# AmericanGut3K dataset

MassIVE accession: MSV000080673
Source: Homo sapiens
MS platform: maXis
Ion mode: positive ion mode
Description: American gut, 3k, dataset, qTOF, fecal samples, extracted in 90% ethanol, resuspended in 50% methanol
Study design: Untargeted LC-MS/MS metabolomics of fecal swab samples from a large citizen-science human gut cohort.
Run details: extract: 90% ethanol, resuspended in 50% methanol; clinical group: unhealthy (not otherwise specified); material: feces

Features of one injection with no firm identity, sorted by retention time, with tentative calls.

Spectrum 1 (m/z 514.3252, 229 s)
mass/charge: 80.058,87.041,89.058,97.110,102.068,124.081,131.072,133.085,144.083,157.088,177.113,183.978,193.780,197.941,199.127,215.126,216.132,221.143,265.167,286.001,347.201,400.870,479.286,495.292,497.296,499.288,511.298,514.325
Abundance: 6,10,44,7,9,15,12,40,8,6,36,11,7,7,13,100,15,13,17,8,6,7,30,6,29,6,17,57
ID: Tentative composition C23H48NO11+. This scan alone may not settle the call.
Candidates for C23H44O11 [M+NH4]+, with the chance of each: O=C(O)CCCCCCCC(=O)OCCOCCOCCOCCOCCOCCOCCO (in silico) 0.10; O=C(CCCCCCCC(=O)OCCOCCOCCOCCO)OCCOCCOCCO (in silico) 0.04; not listed 0.86
Peaks: m/z 133.085 C6H13O3+; m/z 215.126 C11H19O4+; m/z 265.167 C15H23NO3+•; m/z 479.286 C23H43O10+ loss of H2O + NH3; m/z 497.296 C23H45O11+ loss of NH3; m/z 514.325 C23H48NO11+ precursor

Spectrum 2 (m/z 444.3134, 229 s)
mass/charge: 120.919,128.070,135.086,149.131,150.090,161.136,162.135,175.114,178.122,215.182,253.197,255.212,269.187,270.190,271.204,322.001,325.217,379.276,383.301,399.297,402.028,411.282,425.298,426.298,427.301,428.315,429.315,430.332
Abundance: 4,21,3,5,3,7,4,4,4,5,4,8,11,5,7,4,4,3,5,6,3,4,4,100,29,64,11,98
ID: Tentative composition C27H42NO4+. This scan alone may not settle the call.

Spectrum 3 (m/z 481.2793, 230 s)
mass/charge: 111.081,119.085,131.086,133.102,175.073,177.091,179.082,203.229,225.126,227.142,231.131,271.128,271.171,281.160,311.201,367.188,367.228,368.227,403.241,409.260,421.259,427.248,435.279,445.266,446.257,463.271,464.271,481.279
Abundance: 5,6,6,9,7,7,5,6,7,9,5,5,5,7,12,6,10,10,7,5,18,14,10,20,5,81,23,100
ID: C26H41O8+; most likely C26H40O8 as [M+H]+. No structure assigned. This scan alone may not settle the call.
Peaks: m/z 119.085 C9H11+; m/z 131.086 C10H11+; m/z 133.102 C10H13+; m/z 177.091 C11H13O2+; m/z 225.126 C16H17O+; m/z 227.142 C16H19O+; m/z 281.160 C12H25O7+; m/z 367.188 C23H27O4+ loss of C3H14O4; m/z 367.228 C24H31O3+ loss of C2H10O5; m/z 409.260 C23H37O6+ loss of C3H4O2; m/z 421.259 C24H37O6+ loss of C2H4O2; m/z 427.248 C26H35O5+ loss of 3 H2O; m/z 463.271 C26H39O7+ loss of H2O; m/z 481.279 C26H41O8+ precursor

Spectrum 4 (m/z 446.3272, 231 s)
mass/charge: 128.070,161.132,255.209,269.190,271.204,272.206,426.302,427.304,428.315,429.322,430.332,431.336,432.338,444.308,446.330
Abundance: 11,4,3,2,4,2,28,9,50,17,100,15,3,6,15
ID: Composition C27H44NO4+; not identified further.

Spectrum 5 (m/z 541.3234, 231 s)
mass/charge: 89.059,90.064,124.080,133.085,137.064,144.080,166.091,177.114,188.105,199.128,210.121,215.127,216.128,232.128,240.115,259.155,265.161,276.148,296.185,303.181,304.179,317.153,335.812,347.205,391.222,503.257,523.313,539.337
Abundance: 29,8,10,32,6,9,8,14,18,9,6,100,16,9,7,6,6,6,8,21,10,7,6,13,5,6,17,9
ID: C25H49O12+; most likely C25H48O12 as [M+H]+. No structure assigned. This scan alone may not settle the call.
Candidates for C25H48O12 [M+H]+, with the chance of each: O=C(O)CCCCCCCC(=O)OCCOCCOCCOCCOCCOCCOCCOCCO (in silico) 0.15; not listed 0.85
Peaks: m/z 89.059 C4H9O2+; m/z 133.085 C6H13O3+; m/z 215.127 C11H19O4+; m/z 259.155 C13H23O5+; m/z 303.181 C15H27O6+; m/z 347.205 C17H31O7+ loss of C8H18O5; m/z 523.313 C25H47O11+ loss of H2O

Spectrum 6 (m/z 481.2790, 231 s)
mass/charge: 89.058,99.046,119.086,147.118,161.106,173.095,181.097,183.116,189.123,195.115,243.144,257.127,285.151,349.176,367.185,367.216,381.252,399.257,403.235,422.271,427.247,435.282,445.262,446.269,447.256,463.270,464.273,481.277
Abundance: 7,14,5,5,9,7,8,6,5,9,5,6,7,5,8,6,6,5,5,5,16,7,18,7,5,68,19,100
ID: Tentative composition C26H41O8+. This scan alone may not settle the call.

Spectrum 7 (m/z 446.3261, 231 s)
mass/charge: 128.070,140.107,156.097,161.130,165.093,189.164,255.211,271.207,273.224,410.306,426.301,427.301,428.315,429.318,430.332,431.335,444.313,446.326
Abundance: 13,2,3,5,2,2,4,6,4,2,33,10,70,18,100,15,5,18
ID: Composition C27H44NO4+; not identified further.

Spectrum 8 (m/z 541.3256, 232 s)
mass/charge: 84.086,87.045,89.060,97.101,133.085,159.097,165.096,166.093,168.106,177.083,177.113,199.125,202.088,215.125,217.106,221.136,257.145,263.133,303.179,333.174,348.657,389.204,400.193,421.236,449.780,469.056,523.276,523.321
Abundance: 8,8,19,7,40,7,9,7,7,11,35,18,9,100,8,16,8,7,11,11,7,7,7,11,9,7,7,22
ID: Tentative composition C25H49O12+. This scan alone may not settle the call. Some main peaks are unassigned, so the spectrum may be mixed.

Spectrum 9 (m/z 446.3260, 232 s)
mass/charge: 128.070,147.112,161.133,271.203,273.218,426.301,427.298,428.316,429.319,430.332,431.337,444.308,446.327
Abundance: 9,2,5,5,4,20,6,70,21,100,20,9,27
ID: Composition C27H44NO4+; not identified further.

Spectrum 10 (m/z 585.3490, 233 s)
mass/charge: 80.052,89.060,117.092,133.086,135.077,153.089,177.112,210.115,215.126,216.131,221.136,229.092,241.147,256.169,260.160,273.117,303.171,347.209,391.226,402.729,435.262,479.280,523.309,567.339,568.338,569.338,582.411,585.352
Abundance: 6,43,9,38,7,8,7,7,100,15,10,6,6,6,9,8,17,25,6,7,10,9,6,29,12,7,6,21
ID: Tentative composition C27H53O13+. This scan alone may not settle the call.

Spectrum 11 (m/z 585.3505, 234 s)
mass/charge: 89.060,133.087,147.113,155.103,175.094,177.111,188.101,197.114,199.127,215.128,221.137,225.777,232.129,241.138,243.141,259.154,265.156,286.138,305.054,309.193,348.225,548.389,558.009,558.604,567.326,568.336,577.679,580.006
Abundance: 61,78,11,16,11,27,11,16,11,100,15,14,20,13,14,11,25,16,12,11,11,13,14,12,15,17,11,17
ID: Tentative composition C27H53O13+.

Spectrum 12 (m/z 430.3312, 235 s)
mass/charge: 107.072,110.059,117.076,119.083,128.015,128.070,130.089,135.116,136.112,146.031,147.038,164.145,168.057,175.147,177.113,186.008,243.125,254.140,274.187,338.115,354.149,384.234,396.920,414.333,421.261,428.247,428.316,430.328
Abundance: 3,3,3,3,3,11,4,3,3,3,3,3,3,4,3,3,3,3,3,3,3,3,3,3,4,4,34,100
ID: Tentative composition C27H44NO3+.

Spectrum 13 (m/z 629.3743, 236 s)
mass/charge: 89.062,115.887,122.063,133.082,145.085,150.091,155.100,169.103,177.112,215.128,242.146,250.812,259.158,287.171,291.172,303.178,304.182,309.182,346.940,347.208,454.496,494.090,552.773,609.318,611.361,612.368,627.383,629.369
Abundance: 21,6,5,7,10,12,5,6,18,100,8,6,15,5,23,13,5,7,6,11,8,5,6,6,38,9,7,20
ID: Tentative composition C29H57O14+.
Candidates for C29H56O14 [M+H]+, with the chance of each: C#CCOCCOCCOCCOCCOCCOCCOCCOCCOCCOCCOCCOCCOCCO 0.38; not listed 0.62
Peaks: m/z 145.085 C7H13O3+; m/z 177.112 C8H17O4+; m/z 215.128 C11H19O4+; m/z 291.172 C21H23O+; m/z 303.178 C15H27O6+; m/z 309.182 C21H25O2+; m/z 347.208 C17H31O7+; m/z 611.361 C29H55O13+ loss of H2O; m/z 629.369 C29H57O14+ precursor

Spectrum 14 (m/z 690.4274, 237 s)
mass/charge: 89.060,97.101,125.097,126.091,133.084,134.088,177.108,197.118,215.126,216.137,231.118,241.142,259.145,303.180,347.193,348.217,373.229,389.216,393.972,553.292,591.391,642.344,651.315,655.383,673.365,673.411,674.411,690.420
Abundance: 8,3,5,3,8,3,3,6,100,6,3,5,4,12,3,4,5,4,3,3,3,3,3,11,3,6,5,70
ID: Small ions: 125.097 C8H13O+, 89.060 C4H9O2+.

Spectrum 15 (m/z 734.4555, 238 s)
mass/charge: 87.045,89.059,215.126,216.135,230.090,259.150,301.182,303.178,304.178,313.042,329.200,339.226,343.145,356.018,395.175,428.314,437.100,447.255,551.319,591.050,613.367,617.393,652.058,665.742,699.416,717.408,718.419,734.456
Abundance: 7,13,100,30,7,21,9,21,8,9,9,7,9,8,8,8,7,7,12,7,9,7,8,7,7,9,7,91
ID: C33H68NO16+; most likely C33H64O16 as [M+NH4]+. No structure assigned. This scan alone may not settle the call.
Candidates for C33H64O16 [M+NH4]+, with the chance of each: O=C(O)CCCCCCCC(=O)OCCOCCOCCOCCOCCOCCOCCOCCOCCOCCOCCOCCO (in silico) 0.16; not listed 0.84
Peaks: m/z 89.059 C4H9O2+; m/z 215.126 C11H19O4+; m/z 303.178 C15H27O6+; m/z 699.416 C33H63O15+ loss of H2O + NH3; m/z 718.419 C32H64NO16+ loss of CH4; m/z 734.456 C33H68NO16+ precursor

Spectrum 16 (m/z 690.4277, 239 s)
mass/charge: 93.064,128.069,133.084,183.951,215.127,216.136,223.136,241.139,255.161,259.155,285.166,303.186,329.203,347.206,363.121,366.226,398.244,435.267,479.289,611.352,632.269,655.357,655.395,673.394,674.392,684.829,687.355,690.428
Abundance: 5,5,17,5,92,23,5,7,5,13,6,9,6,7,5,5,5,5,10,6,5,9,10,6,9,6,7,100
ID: C31H64NO15+; most likely C31H60O15 as [M+NH4]+. No structure assigned. This scan alone may not settle the call.
Candidates for C31H60O15 [M+NH4]+, with the chance of each: O=C(O)CCCCCCCC(=O)OCCOCCOCCOCCOCCOCCOCCOCCOCCOCCOCCO (in silico) 0.16; not listed 0.84
Peaks: m/z 215.127 C11H19O4+; m/z 259.155 C16H21NO2+•; m/z 347.206 C17H31O7+; m/z 366.226 C20H32NO5+; m/z 674.392 C30H60NO15+ loss of CH4; m/z 690.428 C31H64NO15+ precursor

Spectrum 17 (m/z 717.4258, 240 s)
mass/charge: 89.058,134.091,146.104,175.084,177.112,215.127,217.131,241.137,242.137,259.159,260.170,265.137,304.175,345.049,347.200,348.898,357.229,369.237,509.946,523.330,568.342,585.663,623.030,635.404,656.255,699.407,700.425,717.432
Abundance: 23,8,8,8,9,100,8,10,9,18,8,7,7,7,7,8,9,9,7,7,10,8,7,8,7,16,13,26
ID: C33H65O16+; most likely C33H64O16 as [M+H]+. No structure assigned. This scan alone may not settle the call.
Candidates for C33H64O16 [M+H]+, with the chance of each: O=C(O)CCCCCCCC(=O)OCCOCCOCCOCCOCCOCCOCCOCCOCCOCCOCCOCCO (in silico) 0.07; O=C(CCCCCCCC(=O)OCCOCCOCCOCCOCCOCCO)OCCOCCOCCOCCOCCOCCO (in silico) 0.03; not listed 0.90
Peaks: m/z 177.112 C8H17O4+; m/z 215.127 C11H19O4+; m/z 347.200 C24H27O2+; m/z 357.229 C19H33O6+; m/z 717.432 C33H65O16+ precursor

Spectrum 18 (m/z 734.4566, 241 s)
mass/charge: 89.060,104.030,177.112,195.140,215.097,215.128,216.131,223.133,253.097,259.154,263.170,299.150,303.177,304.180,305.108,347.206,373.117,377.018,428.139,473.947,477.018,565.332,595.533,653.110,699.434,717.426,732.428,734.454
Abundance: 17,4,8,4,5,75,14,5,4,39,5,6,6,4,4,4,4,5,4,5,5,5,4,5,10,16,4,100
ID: C33H68NO16+; most likely C33H64O16 as [M+NH4]+. No structure assigned. This scan alone may not settle the call.
Candidates for C33H64O16 [M+NH4]+, with the chance of each: O=C(O)CCCCCCCC(=O)OCCOCCOCCOCCOCCOCCOCCOCCOCCOCCOCCOCCO (in silico) 0.16; not listed 0.84
Peaks: m/z 89.060 C4H9O2+; m/z 177.112 C8H17O4+; m/z 215.128 C11H19O4+; m/z 223.133 C13H19O3+; m/z 259.154 C13H23O5+; m/z 305.108 C9H21O11+; m/z 347.206 C17H31O7+; m/z 717.426 C33H65O16+ loss of NH3; m/z 734.454 C33H68NO16+ precursor

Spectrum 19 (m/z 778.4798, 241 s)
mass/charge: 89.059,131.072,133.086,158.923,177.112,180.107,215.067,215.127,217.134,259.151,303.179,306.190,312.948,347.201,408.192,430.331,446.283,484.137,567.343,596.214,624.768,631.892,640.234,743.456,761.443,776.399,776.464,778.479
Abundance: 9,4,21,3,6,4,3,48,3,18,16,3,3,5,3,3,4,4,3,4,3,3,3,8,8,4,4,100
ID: C35H72NO17+; most likely C35H68O17 as [M+NH4]+. No structure assigned. This scan alone may not settle the call.
Candidates for C35H68O17 [M+NH4]+, with the chance of each: O=C(O)CCCCCCCC(=O)OCCOCCOCCOCCOCCOCCOCCOCCOCCOCCOCCOCCOCCO (in silico) 0.16; not listed 0.84
Peaks: m/z 89.059 C4H9O2+; m/z 133.086 C6H13O3+; m/z 177.112 C8H17O4+; m/z 215.127 C11H19O4+; m/z 303.179 C15H27O6+; m/z 306.190 C14H28NO6+; m/z 347.201 C24H27O2+; m/z 778.479 C35H72NO17+ precursor
